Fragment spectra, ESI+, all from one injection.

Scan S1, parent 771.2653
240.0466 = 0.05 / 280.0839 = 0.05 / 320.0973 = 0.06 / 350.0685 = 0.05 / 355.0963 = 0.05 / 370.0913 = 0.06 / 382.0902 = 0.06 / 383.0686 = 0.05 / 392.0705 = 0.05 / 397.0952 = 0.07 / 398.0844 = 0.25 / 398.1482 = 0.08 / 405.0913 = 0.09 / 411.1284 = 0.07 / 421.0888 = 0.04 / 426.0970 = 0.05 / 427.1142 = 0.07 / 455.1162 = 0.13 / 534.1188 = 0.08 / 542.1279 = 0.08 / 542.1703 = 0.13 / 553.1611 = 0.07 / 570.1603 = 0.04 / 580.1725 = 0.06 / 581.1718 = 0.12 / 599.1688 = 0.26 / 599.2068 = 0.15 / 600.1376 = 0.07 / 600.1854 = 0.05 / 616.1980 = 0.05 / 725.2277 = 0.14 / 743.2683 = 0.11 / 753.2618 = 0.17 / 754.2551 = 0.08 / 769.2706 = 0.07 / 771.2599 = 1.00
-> Neutral losses: CO to 743.2683, C2H6O to 725.2277. No confident formula. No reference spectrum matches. tR 129 s.

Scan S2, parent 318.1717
102.0699 = 0.13 / 117.0693 = 0.10 = C9H9+ / 135.1136 = 0.11 / 138.0609 = 0.12 / 151.0206 = 0.09 / 155.0107 = 0.09 / 164.1103 = 0.08 / 166.0736 = 0.15 / 166.1144 = 0.10 / 179.0830 = 0.17 / 185.1283 = 0.05 / 191.9519 = 0.06 / 193.0685 = 0.08 / 197.0975 = 0.21 / 207.0773 = 0.12 / 209.0966 = 0.22 = C15H13O+ loss of C3H11NO3 / 210.0663 = 0.12 / 210.0998 = 0.05 / 225.0912 = 1.00 = C15H13O2+ loss of C3H11NO2 / 226.0695 = 0.10 / 229.0662 = 0.07 / 236.1003 = 0.08 / 237.0901 = 0.45 = C16H13O2+ loss of C2H11NO2 / 238.0899 = 0.08 / 265.0571 = 0.07 / 278.0512 = 0.10 / 280.1266 = 0.06 / 300.1502 = 0.24 / 300.2952 = 0.04
-> The ion is C18H24NO4+. This scan alone may not settle the call. tR 156 s.

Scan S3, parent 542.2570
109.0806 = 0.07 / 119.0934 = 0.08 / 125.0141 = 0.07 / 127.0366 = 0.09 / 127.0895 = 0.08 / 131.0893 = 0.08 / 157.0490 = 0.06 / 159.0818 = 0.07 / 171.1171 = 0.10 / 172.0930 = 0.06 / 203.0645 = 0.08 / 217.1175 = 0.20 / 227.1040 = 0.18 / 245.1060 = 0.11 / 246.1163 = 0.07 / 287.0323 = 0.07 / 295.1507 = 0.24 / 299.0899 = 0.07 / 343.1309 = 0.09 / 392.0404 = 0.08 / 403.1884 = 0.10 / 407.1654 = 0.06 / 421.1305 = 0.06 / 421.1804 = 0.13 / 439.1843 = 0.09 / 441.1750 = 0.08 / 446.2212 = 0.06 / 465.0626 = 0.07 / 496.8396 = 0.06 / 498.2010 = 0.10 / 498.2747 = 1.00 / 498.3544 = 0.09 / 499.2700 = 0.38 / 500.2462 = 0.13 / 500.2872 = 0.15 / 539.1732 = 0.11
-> Neutral losses: C2H2O to 500.2462. By mass alone: 171.1171 C13H15+. No confident formula. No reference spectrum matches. tR 161 s.

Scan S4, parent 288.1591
116.0642 = 0.04 / 128.0674 = 0.03 / 137.0493 = 0.03 / 141.0846 = 0.03 / 154.0756 = 0.07 / 154.1052 = 0.04 / 155.0824 = 0.06 / 164.9850 = 0.05 / 165.0788 = 0.04 / 167.0975 = 0.04 / 169.0973 = 0.07 / 169.1146 = 0.04 / 170.1083 = 0.03 / 171.0637 = 0.03 / 179.0873 = 0.03 / 181.0606 = 0.02 / 182.0681 = 0.03 / 183.0941 = 0.03 / 195.9888 = 0.03 / 197.0946 = 0.15 = C14H13O+ loss of C3H9NO2 / 198.0969 = 0.03 / 207.0695 = 0.03 / 207.0866 = 0.03 / 208.0833 = 0.05 / 211.0563 = 0.03 / 211.0899 = 0.02 / 225.0895 = 1.00 = C15H13O2+ loss of C2H9NO / 226.0317 = 0.04 / 226.0973 = 0.26 / 227.0975 = 0.02 / 228.0752 = 0.03 / 228.1124 = 0.03 / 241.1014 = 0.03 / 243.0877 = 0.04 / 249.1182 = 0.02 / 263.1950 = 0.04
-> Likely formula C17H18O3 ([M+NH4]+, ion C17H22NO3+). tR 165 s.

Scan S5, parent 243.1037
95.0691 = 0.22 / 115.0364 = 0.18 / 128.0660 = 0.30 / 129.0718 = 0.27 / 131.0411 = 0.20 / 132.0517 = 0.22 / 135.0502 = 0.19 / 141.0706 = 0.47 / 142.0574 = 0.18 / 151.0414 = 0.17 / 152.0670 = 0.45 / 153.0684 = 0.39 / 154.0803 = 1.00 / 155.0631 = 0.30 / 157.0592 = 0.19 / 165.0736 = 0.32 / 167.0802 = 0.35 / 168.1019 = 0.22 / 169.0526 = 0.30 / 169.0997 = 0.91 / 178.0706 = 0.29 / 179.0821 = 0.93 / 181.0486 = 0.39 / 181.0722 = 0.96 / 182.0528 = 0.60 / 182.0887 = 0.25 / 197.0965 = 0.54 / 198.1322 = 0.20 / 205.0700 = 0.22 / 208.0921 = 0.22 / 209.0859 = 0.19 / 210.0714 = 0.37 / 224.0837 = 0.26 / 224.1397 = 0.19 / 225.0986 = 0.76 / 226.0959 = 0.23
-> By mass alone: 141.0706 C11H9+. No confident formula. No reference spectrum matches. tR 193 s.

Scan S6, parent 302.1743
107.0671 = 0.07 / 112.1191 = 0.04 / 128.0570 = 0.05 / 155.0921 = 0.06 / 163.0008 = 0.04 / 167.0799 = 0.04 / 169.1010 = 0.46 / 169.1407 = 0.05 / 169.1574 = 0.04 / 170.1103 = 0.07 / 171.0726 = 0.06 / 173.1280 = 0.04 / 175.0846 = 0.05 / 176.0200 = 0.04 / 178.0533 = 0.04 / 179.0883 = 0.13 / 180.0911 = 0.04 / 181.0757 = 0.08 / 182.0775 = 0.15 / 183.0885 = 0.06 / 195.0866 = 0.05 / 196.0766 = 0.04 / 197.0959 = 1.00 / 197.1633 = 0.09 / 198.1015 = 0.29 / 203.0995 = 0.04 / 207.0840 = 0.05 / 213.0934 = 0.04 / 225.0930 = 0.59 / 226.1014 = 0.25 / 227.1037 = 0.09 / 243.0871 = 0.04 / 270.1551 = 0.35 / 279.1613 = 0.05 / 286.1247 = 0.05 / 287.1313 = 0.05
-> Tentative composition C18H24NO3+. This scan alone may not settle the call. tR 197 s.

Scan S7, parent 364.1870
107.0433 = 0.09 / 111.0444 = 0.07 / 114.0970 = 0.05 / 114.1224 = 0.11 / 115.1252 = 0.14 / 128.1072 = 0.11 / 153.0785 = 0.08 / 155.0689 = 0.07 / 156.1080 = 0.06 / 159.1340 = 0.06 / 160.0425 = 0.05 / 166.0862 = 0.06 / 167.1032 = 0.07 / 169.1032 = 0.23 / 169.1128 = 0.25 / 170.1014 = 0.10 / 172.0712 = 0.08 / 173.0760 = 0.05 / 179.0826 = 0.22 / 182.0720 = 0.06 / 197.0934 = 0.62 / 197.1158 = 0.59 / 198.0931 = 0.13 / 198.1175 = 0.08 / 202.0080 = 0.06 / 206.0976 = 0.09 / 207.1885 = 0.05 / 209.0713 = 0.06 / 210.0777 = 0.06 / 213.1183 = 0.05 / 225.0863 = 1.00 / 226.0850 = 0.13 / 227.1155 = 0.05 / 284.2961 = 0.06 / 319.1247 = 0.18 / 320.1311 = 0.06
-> Tentative composition C23H26NO3+. This scan alone may not settle the call. Much of the strong signal is not assigned to this ion. tR 217 s.

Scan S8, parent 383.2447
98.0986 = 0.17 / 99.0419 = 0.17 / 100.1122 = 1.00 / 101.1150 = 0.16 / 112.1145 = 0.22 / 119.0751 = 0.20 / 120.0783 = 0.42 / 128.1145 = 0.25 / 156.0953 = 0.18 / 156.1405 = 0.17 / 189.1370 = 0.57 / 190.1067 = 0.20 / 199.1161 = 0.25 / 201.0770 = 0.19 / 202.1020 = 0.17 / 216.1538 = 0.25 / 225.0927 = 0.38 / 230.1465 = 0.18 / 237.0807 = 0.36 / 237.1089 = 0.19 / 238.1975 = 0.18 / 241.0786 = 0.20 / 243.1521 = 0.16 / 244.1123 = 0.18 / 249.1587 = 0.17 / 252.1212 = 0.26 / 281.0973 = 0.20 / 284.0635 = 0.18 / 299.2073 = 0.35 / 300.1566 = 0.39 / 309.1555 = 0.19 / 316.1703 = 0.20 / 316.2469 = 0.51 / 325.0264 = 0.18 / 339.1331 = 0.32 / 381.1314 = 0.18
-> By mass alone: 100.1122 C6H14N+. No confident formula. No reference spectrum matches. tR 236 s.

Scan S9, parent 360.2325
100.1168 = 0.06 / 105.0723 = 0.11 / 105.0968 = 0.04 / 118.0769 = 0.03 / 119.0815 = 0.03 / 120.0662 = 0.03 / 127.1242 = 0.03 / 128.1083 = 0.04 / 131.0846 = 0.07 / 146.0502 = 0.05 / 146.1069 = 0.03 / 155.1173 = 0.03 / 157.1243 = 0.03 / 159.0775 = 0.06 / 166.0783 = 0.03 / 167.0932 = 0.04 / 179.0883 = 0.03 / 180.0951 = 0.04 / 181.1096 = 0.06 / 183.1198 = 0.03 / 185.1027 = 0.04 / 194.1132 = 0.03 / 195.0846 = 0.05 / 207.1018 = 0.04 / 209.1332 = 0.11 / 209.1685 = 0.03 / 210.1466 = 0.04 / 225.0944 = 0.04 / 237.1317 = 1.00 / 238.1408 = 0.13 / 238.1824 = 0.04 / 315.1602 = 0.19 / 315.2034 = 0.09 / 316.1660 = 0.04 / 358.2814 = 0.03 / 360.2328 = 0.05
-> Tentative composition C25H30NO+. Much of the strong signal is not assigned to this ion. tR 304 s.

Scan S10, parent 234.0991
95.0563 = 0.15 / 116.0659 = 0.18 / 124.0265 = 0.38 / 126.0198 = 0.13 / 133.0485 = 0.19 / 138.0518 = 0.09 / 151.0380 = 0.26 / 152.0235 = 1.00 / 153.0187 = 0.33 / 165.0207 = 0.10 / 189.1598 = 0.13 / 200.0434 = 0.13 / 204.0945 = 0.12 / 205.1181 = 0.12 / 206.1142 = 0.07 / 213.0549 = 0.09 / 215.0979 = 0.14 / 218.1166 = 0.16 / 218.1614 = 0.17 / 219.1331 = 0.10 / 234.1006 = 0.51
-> Tentative composition C9H17ClN3O2+. This scan alone may not settle the call. tR 316 s.

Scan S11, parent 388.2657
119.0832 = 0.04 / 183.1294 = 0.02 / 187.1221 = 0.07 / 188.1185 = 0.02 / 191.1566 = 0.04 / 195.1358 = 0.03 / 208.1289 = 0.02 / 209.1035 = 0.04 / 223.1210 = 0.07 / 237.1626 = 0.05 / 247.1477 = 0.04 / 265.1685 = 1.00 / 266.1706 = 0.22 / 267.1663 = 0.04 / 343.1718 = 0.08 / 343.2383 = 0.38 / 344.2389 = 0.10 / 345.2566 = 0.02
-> Tentative composition C27H34NO+. This scan alone may not settle the call. Much of the strong signal is not assigned to this ion. tR 333 s.

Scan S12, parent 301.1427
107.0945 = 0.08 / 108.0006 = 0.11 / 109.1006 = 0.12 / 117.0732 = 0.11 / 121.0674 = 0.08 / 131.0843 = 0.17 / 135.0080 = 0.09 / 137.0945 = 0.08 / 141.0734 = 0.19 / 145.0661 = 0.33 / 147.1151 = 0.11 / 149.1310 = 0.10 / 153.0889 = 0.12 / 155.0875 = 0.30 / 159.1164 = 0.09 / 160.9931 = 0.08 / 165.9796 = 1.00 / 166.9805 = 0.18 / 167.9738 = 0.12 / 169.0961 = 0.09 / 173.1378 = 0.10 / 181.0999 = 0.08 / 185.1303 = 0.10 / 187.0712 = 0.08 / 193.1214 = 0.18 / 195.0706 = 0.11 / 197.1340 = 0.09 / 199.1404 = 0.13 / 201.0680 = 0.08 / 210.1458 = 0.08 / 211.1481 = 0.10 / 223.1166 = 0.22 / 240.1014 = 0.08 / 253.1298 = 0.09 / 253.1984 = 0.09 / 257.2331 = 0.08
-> Tentative composition C18H21O4+. Much of the strong signal is not assigned to this ion. tR 387 s.

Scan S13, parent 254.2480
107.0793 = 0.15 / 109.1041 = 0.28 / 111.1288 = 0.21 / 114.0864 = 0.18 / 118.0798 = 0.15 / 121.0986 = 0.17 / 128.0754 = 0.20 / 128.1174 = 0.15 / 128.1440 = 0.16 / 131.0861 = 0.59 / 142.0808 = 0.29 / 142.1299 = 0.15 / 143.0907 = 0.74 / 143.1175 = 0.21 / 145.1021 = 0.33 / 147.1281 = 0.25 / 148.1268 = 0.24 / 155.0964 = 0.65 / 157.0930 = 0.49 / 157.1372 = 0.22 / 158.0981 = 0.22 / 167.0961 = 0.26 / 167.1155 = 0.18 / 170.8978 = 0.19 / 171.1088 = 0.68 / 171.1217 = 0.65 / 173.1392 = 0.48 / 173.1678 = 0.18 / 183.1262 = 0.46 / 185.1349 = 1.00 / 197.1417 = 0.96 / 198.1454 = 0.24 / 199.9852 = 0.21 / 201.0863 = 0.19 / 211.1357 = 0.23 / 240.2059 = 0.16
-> By mass alone: 128.1440 C8H18N+. No confident formula. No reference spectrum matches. tR 408 s.

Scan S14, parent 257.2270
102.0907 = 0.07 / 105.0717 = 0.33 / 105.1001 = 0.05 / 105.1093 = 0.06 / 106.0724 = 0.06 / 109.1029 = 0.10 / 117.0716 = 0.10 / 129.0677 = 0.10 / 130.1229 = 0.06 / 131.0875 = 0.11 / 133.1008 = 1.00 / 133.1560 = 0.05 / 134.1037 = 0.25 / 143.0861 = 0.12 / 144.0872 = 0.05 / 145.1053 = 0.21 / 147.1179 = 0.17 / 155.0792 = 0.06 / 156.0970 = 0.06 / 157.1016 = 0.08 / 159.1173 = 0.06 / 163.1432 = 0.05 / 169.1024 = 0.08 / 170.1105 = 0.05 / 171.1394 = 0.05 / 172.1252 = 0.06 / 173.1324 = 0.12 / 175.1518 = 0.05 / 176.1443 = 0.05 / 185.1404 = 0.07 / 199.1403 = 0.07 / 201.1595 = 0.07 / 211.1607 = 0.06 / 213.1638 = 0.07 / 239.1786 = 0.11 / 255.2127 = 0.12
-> Tentative composition C19H29+. tR 423 s.

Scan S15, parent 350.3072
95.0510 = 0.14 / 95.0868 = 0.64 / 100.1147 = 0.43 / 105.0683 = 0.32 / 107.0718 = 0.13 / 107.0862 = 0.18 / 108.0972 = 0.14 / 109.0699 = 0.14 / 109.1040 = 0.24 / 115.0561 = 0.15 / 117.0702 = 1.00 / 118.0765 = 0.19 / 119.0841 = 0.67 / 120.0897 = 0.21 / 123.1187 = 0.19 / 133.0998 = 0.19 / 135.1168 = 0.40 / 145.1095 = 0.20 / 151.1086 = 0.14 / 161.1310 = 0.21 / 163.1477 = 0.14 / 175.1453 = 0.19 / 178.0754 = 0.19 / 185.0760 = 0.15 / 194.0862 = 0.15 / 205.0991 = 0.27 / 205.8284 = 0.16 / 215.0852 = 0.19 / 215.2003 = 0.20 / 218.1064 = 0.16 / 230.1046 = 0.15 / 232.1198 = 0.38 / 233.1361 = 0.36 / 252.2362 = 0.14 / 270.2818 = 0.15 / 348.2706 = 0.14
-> By mass alone: 163.1477 C12H19+, 135.1168 C10H15+, 117.0702 C9H9+, 107.0862 C8H11+. No confident formula. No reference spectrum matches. tR 424 s.

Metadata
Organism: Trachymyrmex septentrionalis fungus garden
Mass spectrometer: maXis
Study design: Fungus gardens of the ant Trachymyrmex septentrionalis were extracted and profiled by LC-MS/MS for metabolomics. Samples are numbered fungus garden extracts with no explicit treatment groups, alongside methanol blanks and standard mixes.
This injection: extract: DCM:MeOH 2:1; material: fungus garden; method: C18 UHPLC, maXis Q-TOF ESI
Title: 20180213 NSF FGA metadata MassIVE
Accession: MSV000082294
